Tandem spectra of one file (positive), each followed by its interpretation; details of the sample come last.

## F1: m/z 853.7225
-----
549.5407,90
569.4960,46
571.5209,999
573.5652,103
575.5260,91
577.5766,77
580.6227,44
597.5463,885 [C37H73O5+]
598.6189,48
599.5709,633 [C39H76NaO2+]
625.5748,313 [C39H77O5+]
794.6623,46
-----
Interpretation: The ion is C53H98NaO6+. This scan alone may not settle the call. Eluted at 4235 s.

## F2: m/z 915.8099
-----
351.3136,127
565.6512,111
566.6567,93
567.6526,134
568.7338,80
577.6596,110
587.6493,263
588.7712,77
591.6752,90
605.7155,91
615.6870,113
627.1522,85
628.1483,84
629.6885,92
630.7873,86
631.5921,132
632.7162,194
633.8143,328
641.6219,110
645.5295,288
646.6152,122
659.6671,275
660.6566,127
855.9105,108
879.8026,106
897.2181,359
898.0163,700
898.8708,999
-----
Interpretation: Ion formula probably C57H107N2O6+. Another ion of the same compound would help confirm this. Eluted at 4236 s.

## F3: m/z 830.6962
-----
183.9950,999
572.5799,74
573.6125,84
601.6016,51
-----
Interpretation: Ion formula probably C48H97NO7P+. Eluted at 4236 s.

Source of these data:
Source: Homo sapiens
MS platform: LTQ Orbitrap Velos
Sample: material: Calu-3 2B4 cells; treatment: MERS-CoV expressing RFP infection; time: 24 hours; method: lipidomics, positive mode
Title: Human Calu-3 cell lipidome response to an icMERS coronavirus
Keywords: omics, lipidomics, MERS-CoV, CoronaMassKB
